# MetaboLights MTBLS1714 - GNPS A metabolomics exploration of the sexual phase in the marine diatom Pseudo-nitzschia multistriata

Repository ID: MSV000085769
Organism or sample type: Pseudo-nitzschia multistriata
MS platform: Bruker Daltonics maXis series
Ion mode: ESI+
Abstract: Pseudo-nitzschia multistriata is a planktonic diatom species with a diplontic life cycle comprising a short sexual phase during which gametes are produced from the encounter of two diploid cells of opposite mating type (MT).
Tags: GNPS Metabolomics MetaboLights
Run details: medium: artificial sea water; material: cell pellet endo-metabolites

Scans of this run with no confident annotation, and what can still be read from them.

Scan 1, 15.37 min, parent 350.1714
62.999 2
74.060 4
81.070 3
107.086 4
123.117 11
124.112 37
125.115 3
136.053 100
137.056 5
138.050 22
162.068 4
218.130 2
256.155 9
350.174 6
Tentative formulas, best first: C17H24N3O5+, score 0.67. If right, neutral C17H23N3O5, [M+H]+. If C17H24N3O5+: peaks explained: 256.155 C13H22NO4+, 124.112 C8H14N+, 123.117 C9H15+.

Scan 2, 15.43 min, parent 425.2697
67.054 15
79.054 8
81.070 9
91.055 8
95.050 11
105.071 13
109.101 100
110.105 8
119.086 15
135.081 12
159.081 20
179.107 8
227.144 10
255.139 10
Main product ions: 159.081 C11H11O+, 135.081 C9H11O+, 119.086 C9H11+, 109.101 C8H13+, 105.071 C8H9+, 67.054 C5H7+. [M+H]+ of C27H36O4; a weak lead is Apo-10a(2)-fucoxanthinal, CC(C=CC=O)=CC=CC=C(C)C=CC=C(C)C(=O)CC12OC1(C)CC(O)CC2(C)C or something close to it. Estimated probability 0.51.
Structure candidates for C27H36O4 [M+H]+, most likely first: Apo-10a(2)-fucoxanthinal, CC(C=CC=O)=CC=CC=C(C)C=CC=C(C)C(=O)CC12OC1(C)CC(O)CC2(C)C 40%; CC(C=CC=O)=CC=CC=C(C)C=CC=C(C)C(=O)CC(=O)C1(C)CC(O)CC1(C)C (in silico) 5%; not listed 55%

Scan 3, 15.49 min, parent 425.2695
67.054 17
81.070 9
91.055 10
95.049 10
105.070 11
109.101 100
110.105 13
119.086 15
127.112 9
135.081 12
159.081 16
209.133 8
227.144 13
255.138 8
Fragment formulas: 159.081 C11H11O+, 119.086 C9H11+, 109.101 C8H13+, 67.054 C5H7+. [M+H]+ of C27H36O4; a weak lead is Apo-10a(2)-fucoxanthinal, CC(C=CC=O)=CC=CC=C(C)C=CC=C(C)C(=O)CC12OC1(C)CC(O)CC2(C)C or something close to it. Class: Prenol lipids. Estimated probability 0.50.
Structure candidates for C27H36O4 [M+H]+, most likely first: Apo-10a(2)-fucoxanthinal, CC(C=CC=O)=CC=CC=C(C)C=CC=C(C)C(=O)CC12OC1(C)CC(O)CC2(C)C 40%; CC(C=CC=O)=CC=CC=C(C)C=CC=C(C)C(=O)CC(=O)C1(C)CC(O)CC1(C)C (in silico) 5%; not listed 55%

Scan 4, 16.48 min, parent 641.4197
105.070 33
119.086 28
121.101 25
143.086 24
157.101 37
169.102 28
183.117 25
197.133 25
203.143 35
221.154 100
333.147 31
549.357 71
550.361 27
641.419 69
C42H57O5+; most likely C42H56O5 as [M+H]+. No structure assigned. A better scan would help confirm this. Estimated probability 0.72.
Structure candidates for C42H58O6 [M+H-H2O]+, most likely first: Fucoxanthin, CC(=O)OC1CC(C)(C)C(=C=CC(C)=CC=CC(C)=CC=CC=C(C)C=CC=C(C)C(=O)CC23OC2(C)CC(O)CC3(C)C)C(C)(O)C1 18%; not listed 82%

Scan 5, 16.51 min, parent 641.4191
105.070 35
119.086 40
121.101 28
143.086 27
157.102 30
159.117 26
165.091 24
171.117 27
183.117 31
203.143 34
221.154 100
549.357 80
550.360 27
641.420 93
C42H57O5+; most likely C42H56O5 as [M+H]+. No structure assigned. A better scan would help confirm this. Estimated probability 0.71.
Structure candidates for C42H58O6 [M+H-H2O]+, most likely first: Fucoxanthin, CC(=O)OC1CC(C)(C)C(=C=CC(C)=CC=CC(C)=CC=CC=C(C)C=CC=C(C)C(=O)CC23OC2(C)CC(O)CC3(C)C)C(C)(O)C1 18%; not listed 82%

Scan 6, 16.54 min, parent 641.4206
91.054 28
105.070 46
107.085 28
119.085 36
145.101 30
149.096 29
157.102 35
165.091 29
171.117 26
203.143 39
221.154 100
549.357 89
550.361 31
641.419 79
C42H57O5+; most likely C42H56O5 as [M+H]+. No structure assigned. A better scan would help confirm this. Estimated probability 0.72.
Structure candidates for C42H58O6 [M+H-H2O]+, most likely first: Fucoxanthin, CC(=O)OC1CC(C)(C)C(=C=CC(C)=CC=CC(C)=CC=CC=C(C)C=CC=C(C)C(=O)CC23OC2(C)CC(O)CC3(C)C)C(C)(O)C1 18%; not listed 82%

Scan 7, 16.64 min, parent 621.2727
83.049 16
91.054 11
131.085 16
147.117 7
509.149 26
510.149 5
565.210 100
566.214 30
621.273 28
Tentative formulas, best first: C26H46NaO15+, score 0.46; C35H41O10+, score 0.10. Neutral losses: C4H8 to 565.210. By mass alone: 147.117 C11H15+, 131.085 C10H11+, 91.054 C7H7+.

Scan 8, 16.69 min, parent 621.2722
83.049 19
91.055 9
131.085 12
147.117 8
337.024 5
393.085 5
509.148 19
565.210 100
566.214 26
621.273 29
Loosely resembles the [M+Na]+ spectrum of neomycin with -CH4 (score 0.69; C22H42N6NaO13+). Neutral losses: C4H8 to 565.210. By mass alone: 147.117 C11H15+, 131.085 C10H11+, 91.055 C7H7+.

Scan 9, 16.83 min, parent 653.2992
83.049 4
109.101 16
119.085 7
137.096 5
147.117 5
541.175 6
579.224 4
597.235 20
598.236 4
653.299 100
Tentative formulas, best first: C27H50NaO16+, score 0.22. Neutral losses: C4H8 to 597.235. By mass alone: 147.117 C11H15+, 119.085 C9H11+, 109.101 C8H13+.

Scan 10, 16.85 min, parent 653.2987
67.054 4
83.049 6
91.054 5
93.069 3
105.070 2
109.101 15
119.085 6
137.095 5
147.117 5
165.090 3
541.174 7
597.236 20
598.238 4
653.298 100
Neutral losses: C4H8 to 597.236. By mass alone: 119.085 C9H11+, 109.101 C8H13+, 91.054 C7H7+. Commonly read as 91.054 (benzyl or tropylium), though other structures fit.

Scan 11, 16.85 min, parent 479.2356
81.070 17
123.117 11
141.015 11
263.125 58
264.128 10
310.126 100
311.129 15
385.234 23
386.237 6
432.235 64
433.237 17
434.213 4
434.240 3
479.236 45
Fragment formulas: 385.234 C19H33N2O6+, 310.126 C13H21NNaO6+. C22H36N2NaO8+; most likely C22H36N2O8 as [M+Na]+. No structure assigned. Class: Prenol lipids. Estimated probability 0.89.

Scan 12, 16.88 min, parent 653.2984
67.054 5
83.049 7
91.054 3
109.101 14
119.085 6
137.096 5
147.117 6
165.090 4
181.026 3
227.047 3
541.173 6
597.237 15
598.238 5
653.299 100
Neutral losses: C4H8 to 597.237. By mass alone: 147.117 C11H15+, 119.085 C9H11+, 109.101 C8H13+.

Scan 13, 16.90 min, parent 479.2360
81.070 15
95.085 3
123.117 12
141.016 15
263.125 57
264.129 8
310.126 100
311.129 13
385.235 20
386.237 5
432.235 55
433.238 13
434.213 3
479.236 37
C22H36N2NaO8+; most likely C22H36N2O8 as [M+Na]+. No structure assigned. Estimated probability 0.90.

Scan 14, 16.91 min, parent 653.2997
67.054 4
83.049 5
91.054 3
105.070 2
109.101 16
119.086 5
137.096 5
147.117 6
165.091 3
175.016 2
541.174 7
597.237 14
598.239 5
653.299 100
Tentative formulas, best first: C27H50NaO16+, score 0.47. Neutral losses: C4H8 to 597.237. By mass alone: 147.117 C11H15+, 137.096 C9H13O+, 109.101 C8H13+.

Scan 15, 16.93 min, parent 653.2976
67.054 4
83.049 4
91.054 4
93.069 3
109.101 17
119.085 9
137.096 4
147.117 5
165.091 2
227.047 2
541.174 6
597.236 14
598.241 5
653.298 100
Neutral losses: C4H8 to 597.236. By mass alone: 147.117 C11H15+, 119.085 C9H11+, 109.101 C8H13+.
